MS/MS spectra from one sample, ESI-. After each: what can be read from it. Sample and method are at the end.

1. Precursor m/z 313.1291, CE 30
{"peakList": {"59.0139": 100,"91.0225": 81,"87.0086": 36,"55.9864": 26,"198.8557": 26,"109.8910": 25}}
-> Best ion formula, uncertain: C15H21O7-. Another ion of the same compound would help confirm this. The spectrum may be mixed. RT 19.7 min.

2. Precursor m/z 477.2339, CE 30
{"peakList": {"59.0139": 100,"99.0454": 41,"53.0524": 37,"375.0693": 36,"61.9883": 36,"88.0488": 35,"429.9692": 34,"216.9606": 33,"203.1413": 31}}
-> Best ion formula, uncertain: C22H37O11-. This scan alone may not settle the call. Much of the strong signal is not assigned to this ion. The spectrum may be mixed. RT 19.7 min.

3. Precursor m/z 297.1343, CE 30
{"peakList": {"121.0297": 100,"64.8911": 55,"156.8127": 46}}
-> Best ion formula, uncertain: C15H21O6-. The spectrum may be mixed. RT 19.8 min.

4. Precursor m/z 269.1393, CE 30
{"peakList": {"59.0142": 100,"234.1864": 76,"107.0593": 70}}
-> Best ion formula, uncertain: C14H21O5-. The spectrum may be mixed. RT 19.8 min.

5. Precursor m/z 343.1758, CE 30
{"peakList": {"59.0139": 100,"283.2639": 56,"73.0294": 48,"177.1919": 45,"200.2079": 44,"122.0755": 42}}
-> Best ion formula, uncertain: C17H27O7-. The spectrum may be mixed. RT 19.7 min.

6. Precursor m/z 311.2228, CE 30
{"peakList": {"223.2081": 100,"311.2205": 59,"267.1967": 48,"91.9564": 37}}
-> Ion formula C18H31O4-; adduct and structure open. This scan alone may not settle the call. The spectrum may be mixed. RT 19.8 min.

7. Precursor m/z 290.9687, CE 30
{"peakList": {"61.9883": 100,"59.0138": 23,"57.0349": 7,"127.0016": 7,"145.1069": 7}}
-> No confident match or formula. The spectrum may be mixed. RT 19.7 min.

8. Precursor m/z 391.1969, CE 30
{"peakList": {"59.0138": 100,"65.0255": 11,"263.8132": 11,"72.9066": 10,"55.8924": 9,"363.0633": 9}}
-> Best ion formula, uncertain: C18H31O9-. Confidence 0.65. The spectrum may be mixed. RT 19.8 min.
Fragment ions: 59.0138 = C2H3O2-

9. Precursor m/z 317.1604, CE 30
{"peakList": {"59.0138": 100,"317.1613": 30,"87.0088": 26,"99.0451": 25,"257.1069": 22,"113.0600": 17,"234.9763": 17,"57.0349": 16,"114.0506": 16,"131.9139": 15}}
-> Best ion formula, uncertain: C15H25O7-. Confidence 0.69. RT 19.7 min.
Fragment ions: 57.0349 = C3H5O-; 59.0138 = C2H3O2-; 87.0088 = C3H3O3-; 99.0451 = C5H7O2-; 113.0600 = C6H9O2-; 317.1613 = C15H25O7- precursor

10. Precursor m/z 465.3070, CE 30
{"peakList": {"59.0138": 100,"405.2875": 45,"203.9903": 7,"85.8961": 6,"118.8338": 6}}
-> Losses from the precursor: C2H4O2 to 405.2875. Formula candidates: C24H49O4S2- (68% of fragment height). RT 19.7 min.

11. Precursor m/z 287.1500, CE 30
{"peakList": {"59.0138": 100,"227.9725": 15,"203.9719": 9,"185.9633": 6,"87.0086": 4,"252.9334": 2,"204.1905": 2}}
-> Best ion formula, uncertain: C14H23O6-. Confidence 0.57. The spectrum may be mixed. RT 19.7 min.
Fragment ions: 59.0138 = C2H3O2-

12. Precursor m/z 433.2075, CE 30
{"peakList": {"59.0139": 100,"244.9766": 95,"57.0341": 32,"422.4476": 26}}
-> Best ion formula, uncertain: C20H33O10-. Confidence 0.74. The spectrum may be mixed. RT 19.8 min.
Fragment ions: 57.0341 = C3H5O-; 59.0139 = C2H3O2-

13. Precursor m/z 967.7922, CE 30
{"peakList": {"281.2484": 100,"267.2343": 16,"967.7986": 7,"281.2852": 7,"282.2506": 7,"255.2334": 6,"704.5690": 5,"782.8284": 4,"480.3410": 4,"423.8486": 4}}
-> [M-H]- of C57H110NO8P; a weak lead is CCCCCCC=CCCCCCCCCCC(=O)OC(COC=CCCCCCCCCCCCCCCCCCCCCCC)COP(=O)(O)OCCNC(=O)CCCCCCCCC or something close to it. What was isolated is the M+1 isotope of that ion. Confidence 0.52. The spectrum may be mixed. RT 19.7 min.

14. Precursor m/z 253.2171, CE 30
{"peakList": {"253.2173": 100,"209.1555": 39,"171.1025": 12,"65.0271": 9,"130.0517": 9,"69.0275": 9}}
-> Best ion formula, uncertain: C16H29O2-. RT 19.8 min.

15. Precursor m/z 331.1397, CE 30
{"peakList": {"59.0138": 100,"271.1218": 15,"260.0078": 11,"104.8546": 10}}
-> Best ion formula, uncertain: C15H23O8-. Confidence 0.89. RT 19.8 min.
Fragment ions: 59.0138 = C2H3O2-

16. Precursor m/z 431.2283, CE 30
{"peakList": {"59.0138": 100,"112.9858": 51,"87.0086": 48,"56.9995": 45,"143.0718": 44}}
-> Best ion formula, uncertain: C21H35O9-. This scan alone may not settle the call. Confidence 0.84. The spectrum may be mixed. RT 19.8 min.
Fragment ions: 59.0138 = C2H3O2-; 87.0086 = C3H3O3-; 143.0718 = C7H11O3-

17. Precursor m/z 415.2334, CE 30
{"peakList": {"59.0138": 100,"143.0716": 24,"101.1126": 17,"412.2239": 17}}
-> Best ion formula, uncertain: C21H35O8-. Confidence 0.85. The spectrum may be mixed. RT 19.7 min.
Fragment ions: 59.0138 = C2H3O2-; 143.0716 = C7H11O3-

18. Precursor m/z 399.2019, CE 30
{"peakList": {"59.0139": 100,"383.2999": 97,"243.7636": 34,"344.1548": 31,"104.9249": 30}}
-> Best ion formula, uncertain: C20H31O8-. This scan alone may not settle the call. Much of the strong signal is not assigned to this ion. The spectrum may be mixed. RT 19.8 min.

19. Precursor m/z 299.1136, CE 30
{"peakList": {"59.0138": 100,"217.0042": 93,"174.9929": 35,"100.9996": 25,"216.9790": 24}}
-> Best ion formula, uncertain: C14H19O7-. This scan alone may not settle the call. The spectrum may be mixed. RT 19.7 min.

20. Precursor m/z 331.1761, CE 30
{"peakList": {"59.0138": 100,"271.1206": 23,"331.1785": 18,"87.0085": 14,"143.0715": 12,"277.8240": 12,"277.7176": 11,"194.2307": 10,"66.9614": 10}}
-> Ion formula C16H27O7-; adduct and structure open. This scan alone may not settle the call. Confidence 0.94. The spectrum may be mixed. RT 19.7 min.
Fragment ions: 59.0138 = C2H3O2-; 87.0085 = C3H3O3-; 143.0715 = C7H11O3-; 331.1785 = C16H27O7- precursor

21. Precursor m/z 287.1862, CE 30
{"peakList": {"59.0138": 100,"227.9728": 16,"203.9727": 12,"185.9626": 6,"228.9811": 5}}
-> Best ion formula, uncertain: C15H27O5-. Another ion of the same compound would help confirm this. Confidence 0.66. The spectrum may be mixed. RT 19.7 min.
Fragment ions: 59.0138 = C2H3O2-

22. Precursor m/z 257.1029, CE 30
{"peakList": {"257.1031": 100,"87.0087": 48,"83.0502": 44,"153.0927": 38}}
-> C12H17O6-; most likely C12H18O6 as [M-H]-. No structure assigned. Confidence 0.77. The spectrum may be mixed. RT 19.7 min.
Fragment ions: 83.0502 = C5H7O-; 87.0087 = C3H3O3-; 153.0927 = C9H13O2-; 257.1031 = C12H17O6- precursor

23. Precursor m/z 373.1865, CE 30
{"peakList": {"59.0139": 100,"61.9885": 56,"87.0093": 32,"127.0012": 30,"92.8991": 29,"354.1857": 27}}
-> Best ion formula, uncertain: C18H29O8-. This scan alone may not settle the call. Much of the strong signal is not assigned to this ion. The spectrum may be mixed. RT 19.8 min.

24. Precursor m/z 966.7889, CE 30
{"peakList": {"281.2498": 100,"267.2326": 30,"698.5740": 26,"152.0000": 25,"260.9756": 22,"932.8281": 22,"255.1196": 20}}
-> Best ion formula, uncertain: C57H109NO8P-. RT 19.7 min.

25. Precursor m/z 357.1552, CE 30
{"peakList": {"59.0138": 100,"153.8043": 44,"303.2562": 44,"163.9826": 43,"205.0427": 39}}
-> Ion formula C17H25O8-; adduct and structure open. This scan alone may not settle the call. Much of the strong signal is not assigned to this ion. The spectrum may be mixed. RT 19.7 min.

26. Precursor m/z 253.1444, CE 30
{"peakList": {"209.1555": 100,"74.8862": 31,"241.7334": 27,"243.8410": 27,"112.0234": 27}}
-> C14H21O4-; most likely C14H22O4 as [M-H]-. No structure assigned. The spectrum may be mixed. RT 19.7 min.

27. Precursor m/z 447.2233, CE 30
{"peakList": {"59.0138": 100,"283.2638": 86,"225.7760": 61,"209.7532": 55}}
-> Best ion formula, uncertain: C21H35O10-. This scan alone may not settle the call. Confidence 0.89. The spectrum may be mixed. RT 19.7 min.
Fragment ions: 59.0138 = C2H3O2-

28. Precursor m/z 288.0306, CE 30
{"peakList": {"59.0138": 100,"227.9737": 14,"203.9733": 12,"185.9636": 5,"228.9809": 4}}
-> Formula candidates: C11H12Cl2N3O2- (100% of fragment height). Top candidate: [M-H]- of C11H13Cl2N3O2. Assuming C11H12Cl2N3O2-: assigned ions: 227.9737 C8H4Cl2N3O-, 203.9733 C6H4Cl2N3O-, 185.9636 C6H2Cl2N3-, 59.0138 C2H3O2-. The spectrum may be mixed. RT 19.7 min.

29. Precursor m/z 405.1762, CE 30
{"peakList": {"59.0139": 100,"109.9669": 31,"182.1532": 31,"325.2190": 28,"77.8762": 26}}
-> Best ion formula, uncertain: C18H29O10-. This scan alone may not settle the call. The spectrum may be mixed. RT 19.8 min.

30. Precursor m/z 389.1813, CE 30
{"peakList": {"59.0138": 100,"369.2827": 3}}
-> Best ion formula, uncertain: C18H29O9-. Confidence 0.74. The spectrum may be mixed. RT 19.8 min.
Fragment ions: 59.0138 = C2H3O2-

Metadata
Organism: Caenorhabditis elegans
Acquired on: Thermo Orbitrap ID-X Tribrid
This injection: medium: NGM plates with OP50, 51 mM NaCl; genotype: osm-8(dr170) ptr-23(dr180) double mutant; time: day 1 adult; method: negative mode lipidomics, C18; material: whole worms (day 1 adults); chromatography: Reversed phase; Thermo Accucore Vanquish C18+ UHPLC (100 x 2.1mm, 1.5um)
Project: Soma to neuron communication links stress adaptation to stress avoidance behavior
